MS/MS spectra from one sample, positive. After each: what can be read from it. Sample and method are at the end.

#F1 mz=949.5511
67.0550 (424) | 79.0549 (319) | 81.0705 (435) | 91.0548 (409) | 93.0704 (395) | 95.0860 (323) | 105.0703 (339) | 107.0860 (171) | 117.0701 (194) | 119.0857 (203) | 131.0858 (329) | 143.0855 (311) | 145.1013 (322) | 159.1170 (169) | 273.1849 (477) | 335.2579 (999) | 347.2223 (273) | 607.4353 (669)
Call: Low-mass fragments fit 159.1170 C12H15+, 145.1013 C11H13+, 143.0855 C11H11+, 131.0858 C10H11+, 119.0857 C9H11+, 117.0701 C9H9+, 107.0860 C8H11+, 105.0703 C8H9+, 95.0860 C7H11+, 93.0704 C7H9+, 91.0548 C7H7+. Commonly read as 91.0548 (benzyl or tropylium), though other structures fit. Formula: undetermined. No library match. CE 27.5.

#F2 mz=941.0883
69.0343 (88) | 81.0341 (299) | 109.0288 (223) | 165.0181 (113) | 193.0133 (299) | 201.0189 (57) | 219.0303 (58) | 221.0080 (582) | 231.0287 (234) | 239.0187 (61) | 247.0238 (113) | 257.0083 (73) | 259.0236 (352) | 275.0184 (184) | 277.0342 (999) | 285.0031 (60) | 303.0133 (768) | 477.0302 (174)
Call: Best ion formula, uncertain: C40H29O27+. Class: Tannins. Estimated probability 0.78. CE 27.5.
Assigned peaks: 69.0343 = C4H5O+; 81.0341 = C5H5O+; 109.0288 = C6H5O2+; 165.0181 = C8H5O4+; 193.0133 = C9H5O5+; 231.0287 = C12H7O5+; 239.0187 = C10H7O7+; 247.0238 = C12H7O6+; 259.0236 = C13H7O6+; 275.0184 = C13H7O7+; 277.0342 = C13H9O7+; 477.0302 = C20H13O14+

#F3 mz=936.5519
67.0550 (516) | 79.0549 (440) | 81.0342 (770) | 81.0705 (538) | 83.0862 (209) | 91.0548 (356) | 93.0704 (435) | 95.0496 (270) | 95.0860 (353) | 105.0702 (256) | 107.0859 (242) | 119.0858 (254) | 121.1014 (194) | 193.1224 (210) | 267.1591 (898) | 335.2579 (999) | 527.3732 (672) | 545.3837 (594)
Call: Low-mass fragments fit 121.1014 C9H13+, 119.0858 C9H11+, 107.0859 C8H11+, 105.0702 C8H9+, 95.0860 C7H11+, 95.0496 C6H7O+, 93.0704 C7H9+, 91.0548 C7H7+. Commonly read as 91.0548 (benzyl or tropylium), though other structures fit. Formula: undetermined. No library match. CE 27.5.

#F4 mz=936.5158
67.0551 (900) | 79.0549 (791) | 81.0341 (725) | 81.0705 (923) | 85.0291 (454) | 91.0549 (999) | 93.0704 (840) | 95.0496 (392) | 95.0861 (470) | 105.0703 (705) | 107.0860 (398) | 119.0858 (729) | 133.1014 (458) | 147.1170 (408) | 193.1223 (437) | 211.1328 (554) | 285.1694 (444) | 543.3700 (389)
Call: Best ion formula, uncertain: C45H78NO19+. Estimated probability 0.63. CE 27.5.
Assigned peaks: 67.0551 = C5H7+; 79.0549 = C6H7+; 81.0341 = C5H5O+; 81.0705 = C6H9+; 85.0291 = C4H5O2+; 91.0549 = C7H7+; 93.0704 = C7H9+; 95.0496 = C6H7O+; 95.0861 = C7H11+; 105.0703 = C8H9+; 107.0860 = C8H11+; 119.0858 = C9H11+; 133.1014 = C10H13+; 147.1170 = C11H15+; 193.1223 = C12H17O2+; 211.1328 = C12H19O3+; 285.1694 = C15H25O5+; 543.3700 = C33H51O6+

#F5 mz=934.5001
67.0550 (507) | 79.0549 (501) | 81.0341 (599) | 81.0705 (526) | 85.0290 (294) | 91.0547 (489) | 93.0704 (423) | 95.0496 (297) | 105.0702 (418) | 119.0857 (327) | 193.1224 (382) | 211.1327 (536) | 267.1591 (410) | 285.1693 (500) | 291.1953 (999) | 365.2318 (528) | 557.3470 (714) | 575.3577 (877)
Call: Ion C45H76NO19+, likely [M+NH4]+ of C45H72O19; structure open. Estimated probability 0.80. CE 27.5.
Assigned peaks: 67.0550 = C5H7+; 79.0549 = C6H7+; 81.0341 = C5H5O+; 81.0705 = C6H9+; 85.0290 = C4H5O2+; 91.0547 = C7H7+; 93.0704 = C7H9+; 95.0496 = C6H7O+; 105.0702 = C8H9+; 119.0857 = C9H11+; 193.1224 = C12H17O2+; 211.1327 = C12H19O3+; 267.1591 = C15H23O4+; 285.1693 = C15H25O5+; 291.1953 = C18H27O3+; 365.2318 = C21H33O5+; 557.3470 = C33H49O7+; 575.3577 = C33H51O8+

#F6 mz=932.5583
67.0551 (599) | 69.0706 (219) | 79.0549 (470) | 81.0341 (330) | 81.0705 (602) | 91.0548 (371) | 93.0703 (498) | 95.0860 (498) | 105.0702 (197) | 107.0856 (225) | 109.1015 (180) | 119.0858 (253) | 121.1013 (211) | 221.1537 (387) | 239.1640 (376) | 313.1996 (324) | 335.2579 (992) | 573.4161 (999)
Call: Best ion formula, uncertain: C47H82NO17+. Estimated probability 0.58. CE 27.5.
Assigned peaks: 67.0551 = C5H7+; 69.0706 = C5H9+; 79.0549 = C6H7+; 81.0341 = C5H5O+; 81.0705 = C6H9+; 91.0548 = C7H7+; 93.0703 = C7H9+; 95.0860 = C7H11+; 105.0702 = C8H9+; 107.0856 = C8H11+; 109.1015 = C8H13+; 119.0858 = C9H11+; 121.1013 = C9H13+; 221.1537 = C14H21O2+; 239.1640 = C14H23O3+; 335.2579 = C21H35O3+; 573.4161 = C35H57O6+

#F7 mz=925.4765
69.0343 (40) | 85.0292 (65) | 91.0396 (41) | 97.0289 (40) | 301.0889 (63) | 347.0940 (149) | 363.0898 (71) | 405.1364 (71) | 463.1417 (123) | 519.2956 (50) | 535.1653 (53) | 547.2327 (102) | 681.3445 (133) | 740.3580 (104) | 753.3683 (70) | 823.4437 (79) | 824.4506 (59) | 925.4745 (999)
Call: Best ion formula, uncertain: C45H74NaO18+. Estimated probability 0.82. CE 27.5.
Assigned peaks: 69.0343 = C4H5O+; 85.0292 = C4H5O2+; 91.0396 = C3H7O3+; 97.0289 = C5H5O2+; 301.0889 = C11H18NaO8+; 363.0898 = C12H20NaO11+; 405.1364 = C15H26NaO11+; 463.1417 = C17H28NaO13+; 519.2956 = C29H43O8+; 681.3445 = C33H54NaO13+; 740.3580 = C35H57NaO15+•; 823.4437 = C41H68NaO15+; 925.4745 = precursor

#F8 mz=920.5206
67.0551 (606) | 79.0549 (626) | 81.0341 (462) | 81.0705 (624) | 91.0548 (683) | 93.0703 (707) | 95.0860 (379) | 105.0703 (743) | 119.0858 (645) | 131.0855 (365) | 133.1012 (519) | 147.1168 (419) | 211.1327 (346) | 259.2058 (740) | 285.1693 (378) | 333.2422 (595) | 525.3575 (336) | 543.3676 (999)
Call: Ion C45H78NO18+, likely [M+NH4]+ of C45H74O18; structure open. Estimated probability 0.81. CE 27.5.
Assigned peaks: 67.0551 = C5H7+; 79.0549 = C6H7+; 81.0341 = C5H5O+; 81.0705 = C6H9+; 91.0548 = C7H7+; 93.0703 = C7H9+; 95.0860 = C7H11+; 105.0703 = C8H9+; 119.0858 = C9H11+; 131.0855 = C10H11+; 133.1012 = C10H13+; 147.1168 = C11H15+; 211.1327 = C12H19O3+; 259.2058 = C18H27O+; 285.1693 = C15H25O5+; 333.2422 = C21H33O3+; 543.3676 = C33H51O6+

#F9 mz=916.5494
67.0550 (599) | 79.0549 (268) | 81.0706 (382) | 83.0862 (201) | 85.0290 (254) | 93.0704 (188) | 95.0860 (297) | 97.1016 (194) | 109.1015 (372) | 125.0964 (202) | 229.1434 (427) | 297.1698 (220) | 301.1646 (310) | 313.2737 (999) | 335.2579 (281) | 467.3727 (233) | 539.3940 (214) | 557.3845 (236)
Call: Low-mass fragments fit 125.0964 C8H13O+, 109.1015 C8H13+, 97.1016 C7H13+, 95.0860 C7H11+, 93.0704 C7H9+. Formula: undetermined. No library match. CE 27.5.

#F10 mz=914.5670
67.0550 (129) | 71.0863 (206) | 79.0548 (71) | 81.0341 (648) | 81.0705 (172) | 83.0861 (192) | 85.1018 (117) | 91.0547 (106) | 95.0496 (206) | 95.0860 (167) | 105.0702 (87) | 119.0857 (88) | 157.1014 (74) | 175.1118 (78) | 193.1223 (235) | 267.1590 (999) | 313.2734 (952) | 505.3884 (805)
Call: Low-mass fragments fit 157.1014 C12H13+, 119.0857 C9H11+, 105.0702 C8H9+, 95.0860 C7H11+, 95.0496 C6H7O+, 91.0547 C7H7+, 79.0548 C6H7+. Formula: undetermined. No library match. CE 27.5.

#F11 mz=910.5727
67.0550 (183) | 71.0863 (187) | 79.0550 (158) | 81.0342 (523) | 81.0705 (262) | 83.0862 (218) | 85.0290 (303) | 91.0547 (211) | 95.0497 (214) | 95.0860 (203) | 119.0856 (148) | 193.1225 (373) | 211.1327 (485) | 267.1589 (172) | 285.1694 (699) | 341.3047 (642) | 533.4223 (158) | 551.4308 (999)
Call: Ion C45H84NO17+, likely [M+NH4]+ of C45H80O17; structure open. Estimated probability 0.81. CE 27.5.
Assigned peaks: 67.0550 = C5H7+; 71.0863 = C5H11+; 79.0550 = C6H7+; 81.0342 = C5H5O+; 81.0705 = C6H9+; 83.0862 = C6H11+; 85.0290 = C4H5O2+; 91.0547 = C7H7+; 95.0497 = C6H7O+; 95.0860 = C7H11+; 119.0856 = C9H11+; 193.1225 = C12H17O2+; 211.1327 = C12H19O3+; 267.1589 = C15H23O4+; 285.1694 = C15H25O5+; 341.3047 = C21H41O3+; 533.4223 = C33H57O5+; 551.4308 = C33H59O6+

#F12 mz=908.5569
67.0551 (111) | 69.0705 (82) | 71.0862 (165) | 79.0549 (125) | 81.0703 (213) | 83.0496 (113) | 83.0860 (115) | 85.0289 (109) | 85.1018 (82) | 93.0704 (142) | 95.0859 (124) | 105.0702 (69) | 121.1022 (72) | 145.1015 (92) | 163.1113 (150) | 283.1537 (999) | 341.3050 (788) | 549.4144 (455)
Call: Ion C45H82NO17+, likely [M+NH4]+ of C45H78O17; structure open. Estimated probability 0.76. CE 27.5.
Assigned peaks: 67.0551 = C5H7+; 69.0705 = C5H9+; 71.0862 = C5H11+; 79.0549 = C6H7+; 81.0703 = C6H9+; 83.0496 = C5H7O+; 83.0860 = C6H11+; 85.0289 = C4H5O2+; 85.1018 = C6H13+; 93.0704 = C7H9+; 95.0859 = C7H11+; 105.0702 = C8H9+; 121.1022 = C9H13+; 145.1015 = C11H13+; 163.1113 = C11H15O+; 283.1537 = C15H23O5+; 341.3050 = C21H41O3+; 549.4144 = C33H57O6+

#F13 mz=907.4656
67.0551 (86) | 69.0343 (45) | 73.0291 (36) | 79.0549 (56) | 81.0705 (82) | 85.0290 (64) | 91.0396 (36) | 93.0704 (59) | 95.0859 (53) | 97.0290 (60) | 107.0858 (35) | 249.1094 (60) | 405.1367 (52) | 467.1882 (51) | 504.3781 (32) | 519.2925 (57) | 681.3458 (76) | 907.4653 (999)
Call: Ion C45H72NaO17+, likely [M+Na]+ of C45H72O17; structure open. Estimated probability 0.84. CE 27.5.
Assigned peaks: 67.0551 = C5H7+; 69.0343 = C4H5O+; 73.0291 = C3H5O2+; 79.0549 = C6H7+; 81.0705 = C6H9+; 85.0290 = C4H5O2+; 91.0396 = C3H7O3+; 93.0704 = C7H9+; 95.0859 = C7H11+; 97.0290 = C5H5O2+; 107.0858 = C8H11+; 249.1094 = C12H18NaO4+; 405.1367 = C15H26NaO11+; 467.1882 = C21H32NaO10+; 519.2925 = C27H44NaO8+; 681.3458 = C33H54NaO13+; 907.4653 = precursor

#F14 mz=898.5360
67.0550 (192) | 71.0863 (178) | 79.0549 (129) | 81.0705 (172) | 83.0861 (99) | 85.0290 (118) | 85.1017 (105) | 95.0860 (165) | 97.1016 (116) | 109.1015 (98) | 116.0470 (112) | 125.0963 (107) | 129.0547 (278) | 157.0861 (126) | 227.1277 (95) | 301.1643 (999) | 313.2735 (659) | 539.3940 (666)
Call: Ion C43H80NO18+, likely [M+NH4]+ of C43H76O18; structure open. Estimated probability 0.90. CE 27.5.
Assigned peaks: 67.0550 = C5H7+; 71.0863 = C5H11+; 79.0549 = C6H7+; 81.0705 = C6H9+; 83.0861 = C6H11+; 85.0290 = C4H5O2+; 85.1017 = C6H13+; 95.0860 = C7H11+; 97.1016 = C7H13+; 109.1015 = C8H13+; 125.0963 = C8H13O+; 129.0547 = C6H9O3+; 157.0861 = C8H13O3+; 227.1277 = C12H19O4+; 301.1643 = C15H25O6+; 313.2735 = C19H37O3+; 539.3940 = C31H55O7+

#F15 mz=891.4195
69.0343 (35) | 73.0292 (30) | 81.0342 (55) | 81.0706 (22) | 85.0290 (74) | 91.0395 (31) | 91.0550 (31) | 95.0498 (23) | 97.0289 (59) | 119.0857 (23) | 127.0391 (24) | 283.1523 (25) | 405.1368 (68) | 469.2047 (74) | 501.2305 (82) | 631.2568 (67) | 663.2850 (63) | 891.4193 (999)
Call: Low-mass fragments fit 127.0391 C6H7O3+, 119.0857 C9H11+, 97.0289 C5H5O2+, 91.0395 C3H7O3+, 85.0290 C4H5O2+. Formula: undetermined. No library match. CE 27.5.

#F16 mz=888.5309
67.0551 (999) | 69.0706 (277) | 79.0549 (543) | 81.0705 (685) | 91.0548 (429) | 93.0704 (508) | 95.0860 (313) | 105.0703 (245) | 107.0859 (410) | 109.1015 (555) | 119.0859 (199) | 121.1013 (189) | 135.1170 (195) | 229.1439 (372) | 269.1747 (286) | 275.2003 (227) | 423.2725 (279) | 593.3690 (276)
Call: Low-mass fragments fit 135.1170 C10H15+, 121.1013 C9H13+, 119.0859 C9H11+, 109.1015 C8H13+, 107.0859 C8H11+, 105.0703 C8H9+, 95.0860 C7H11+, 93.0704 C7H9+. Formula: undetermined. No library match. CE 27.5.

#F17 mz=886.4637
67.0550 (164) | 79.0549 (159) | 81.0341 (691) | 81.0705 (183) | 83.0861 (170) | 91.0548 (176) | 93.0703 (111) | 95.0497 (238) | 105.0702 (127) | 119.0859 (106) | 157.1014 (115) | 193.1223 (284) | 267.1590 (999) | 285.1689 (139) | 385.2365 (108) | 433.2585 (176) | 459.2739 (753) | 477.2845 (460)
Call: Low-mass fragments fit 157.1014 C12H13+, 119.0859 C9H11+, 105.0702 C8H9+, 95.0497 C6H7O+, 93.0703 C7H9+, 91.0548 C7H7+, 83.0861 C6H11+. Commonly read as 91.0548 (benzyl or tropylium), though other structures fit. Formula: undetermined. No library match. CE 27.5.

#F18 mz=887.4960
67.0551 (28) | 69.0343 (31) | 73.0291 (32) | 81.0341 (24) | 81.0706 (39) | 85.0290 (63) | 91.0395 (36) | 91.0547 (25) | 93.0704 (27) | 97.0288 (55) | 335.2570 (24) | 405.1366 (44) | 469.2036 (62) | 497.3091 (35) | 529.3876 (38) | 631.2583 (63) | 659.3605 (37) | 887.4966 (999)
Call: Ion C43H76NaO17+, likely [M+Na]+ of C43H76O17; structure open. Estimated probability 0.76. CE 27.5.
Assigned peaks: 67.0551 = C5H7+; 69.0343 = C4H5O+; 73.0291 = C3H5O2+; 81.0341 = C5H5O+; 81.0706 = C6H9+; 85.0290 = C4H5O2+; 91.0395 = C3H7O3+; 91.0547 = C7H7+; 93.0704 = C7H9+; 97.0288 = C5H5O2+; 335.2570 = C19H36NaO3+; 405.1366 = C15H26NaO11+; 469.2036 = C21H34NaO10+; 497.3091 = C25H46NaO8+; 529.3876 = C31H54NaO5+; 631.2583 = C27H44NaO15+; 659.3605 = C31H56NaO13+; 887.4966 = precursor

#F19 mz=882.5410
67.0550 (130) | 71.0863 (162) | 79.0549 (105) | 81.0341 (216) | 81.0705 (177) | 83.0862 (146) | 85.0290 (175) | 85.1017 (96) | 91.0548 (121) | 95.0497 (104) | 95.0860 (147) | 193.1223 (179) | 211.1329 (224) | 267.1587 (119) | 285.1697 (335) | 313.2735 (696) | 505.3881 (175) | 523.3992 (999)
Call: Ion C43H80NO17+, likely [M+NH4]+ of C43H76O17; structure open. Estimated probability 0.81. CE 27.5.
Assigned peaks: 67.0550 = C5H7+; 71.0863 = C5H11+; 79.0549 = C6H7+; 81.0341 = C5H5O+; 81.0705 = C6H9+; 83.0862 = C6H11+; 85.0290 = C4H5O2+; 85.1017 = C6H13+; 91.0548 = C7H7+; 95.0497 = C6H7O+; 95.0860 = C7H11+; 193.1223 = C12H17O2+; 211.1329 = C12H19O3+; 267.1587 = C15H23O4+; 285.1697 = C15H25O5+; 313.2735 = C19H37O3+; 505.3881 = C31H53O5+; 523.3992 = C31H55O6+

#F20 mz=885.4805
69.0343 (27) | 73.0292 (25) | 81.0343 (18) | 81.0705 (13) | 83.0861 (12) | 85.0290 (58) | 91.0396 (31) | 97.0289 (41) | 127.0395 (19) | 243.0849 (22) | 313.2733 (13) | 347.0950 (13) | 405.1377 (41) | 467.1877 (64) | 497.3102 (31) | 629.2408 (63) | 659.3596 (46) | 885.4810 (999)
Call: Low-mass fragments fit 127.0395 C6H7O3+, 97.0289 C5H5O2+, 83.0861 C6H11+. Formula: undetermined. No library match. CE 27.5.

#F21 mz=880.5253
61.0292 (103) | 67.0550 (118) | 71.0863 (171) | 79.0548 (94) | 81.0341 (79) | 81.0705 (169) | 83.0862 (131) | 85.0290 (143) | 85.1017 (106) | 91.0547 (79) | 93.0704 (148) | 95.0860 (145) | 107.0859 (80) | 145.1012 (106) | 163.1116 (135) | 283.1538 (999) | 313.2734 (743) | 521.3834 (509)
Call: Ion C43H78NO17+, likely [M+NH4]+ of C43H74O17; structure open. Estimated probability 0.77. CE 27.5.
Assigned peaks: 61.0292 = C2H5O2+; 67.0550 = C5H7+; 71.0863 = C5H11+; 79.0548 = C6H7+; 81.0341 = C5H5O+; 81.0705 = C6H9+; 83.0862 = C6H11+; 85.0290 = C4H5O2+; 85.1017 = C6H13+; 91.0547 = C7H7+; 93.0704 = C7H9+; 95.0860 = C7H11+; 107.0859 = C8H11+; 145.1012 = C11H13+; 163.1116 = C11H15O+; 283.1538 = C15H23O5+; 313.2734 = C19H37O3+; 521.3834 = C31H53O6+

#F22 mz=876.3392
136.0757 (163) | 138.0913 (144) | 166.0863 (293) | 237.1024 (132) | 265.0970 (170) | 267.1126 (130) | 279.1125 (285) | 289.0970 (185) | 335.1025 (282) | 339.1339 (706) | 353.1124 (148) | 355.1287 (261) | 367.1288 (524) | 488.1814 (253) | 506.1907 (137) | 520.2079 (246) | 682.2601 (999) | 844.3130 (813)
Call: Precursor loses CH4O to 844.3130. Low-mass fragments fit 138.0913 C8H12NO+, 136.0757 C8H10NO+. Commonly read as 136.0757 (tyrosine immonium), though other structures fit. Formula: undetermined. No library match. CE 27.5.

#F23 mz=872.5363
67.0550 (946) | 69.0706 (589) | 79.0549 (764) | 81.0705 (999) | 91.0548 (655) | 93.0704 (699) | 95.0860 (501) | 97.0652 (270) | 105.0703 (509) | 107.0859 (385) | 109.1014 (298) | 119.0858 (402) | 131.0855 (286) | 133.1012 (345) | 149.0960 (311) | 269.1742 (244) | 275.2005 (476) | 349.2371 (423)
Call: Low-mass fragments fit 149.0960 C10H13O+, 133.1012 C10H13+, 131.0855 C10H11+, 119.0858 C9H11+, 109.1014 C8H13+, 107.0859 C8H11+, 105.0703 C8H9+, 97.0652 C6H9O+, 95.0860 C7H11+, 93.0704 C7H9+, 91.0548 C7H7+. Commonly read as 91.0548 (benzyl or tropylium), though other structures fit. Formula: undetermined. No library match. CE 27.5.

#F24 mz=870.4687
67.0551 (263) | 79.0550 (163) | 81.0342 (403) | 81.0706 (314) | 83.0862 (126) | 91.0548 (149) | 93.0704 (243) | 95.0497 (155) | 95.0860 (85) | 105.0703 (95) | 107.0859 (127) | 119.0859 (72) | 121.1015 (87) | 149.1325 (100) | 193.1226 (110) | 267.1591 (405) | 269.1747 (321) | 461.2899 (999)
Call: Ion C40H72NO19+, likely [M+NH4]+ of C40H68O19; structure open. Estimated probability 0.75. CE 27.5.
Assigned peaks: 67.0551 = C5H7+; 79.0550 = C6H7+; 81.0342 = C5H5O+; 81.0706 = C6H9+; 83.0862 = C6H11+; 91.0548 = C7H7+; 93.0704 = C7H9+; 95.0497 = C6H7O+; 95.0860 = C7H11+; 105.0703 = C8H9+; 107.0859 = C8H11+; 119.0859 = C9H11+; 121.1015 = C9H13+; 149.1325 = C11H17+; 193.1226 = C12H17O2+; 267.1591 = C15H23O4+; 269.1747 = C15H25O4+; 461.2899 = C27H41O6+

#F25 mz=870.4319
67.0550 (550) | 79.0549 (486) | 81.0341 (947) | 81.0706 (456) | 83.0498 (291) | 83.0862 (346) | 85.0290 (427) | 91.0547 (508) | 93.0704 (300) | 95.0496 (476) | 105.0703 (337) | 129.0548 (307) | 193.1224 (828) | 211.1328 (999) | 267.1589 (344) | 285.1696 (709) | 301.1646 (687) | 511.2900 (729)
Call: Best ion formula, uncertain: C39H68NO20+. CE 27.5.
Assigned peaks: 67.0550 = C5H7+; 79.0549 = C6H7+; 81.0341 = C5H5O+; 81.0706 = C6H9+; 83.0498 = C5H7O+; 83.0862 = C6H11+; 85.0290 = C4H5O2+; 91.0547 = C7H7+; 93.0704 = C7H9+; 95.0496 = C6H7O+; 105.0703 = C8H9+; 129.0548 = C6H9O3+; 193.1224 = C12H17O2+; 211.1328 = C12H19O3+; 267.1589 = C15H23O4+; 285.1696 = C15H25O5+; 301.1646 = C15H25O6+; 511.2900 = C27H43O9+

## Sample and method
Organism listed for the study: Triadica sebifera
Instrument: Q Exactive
Dataset: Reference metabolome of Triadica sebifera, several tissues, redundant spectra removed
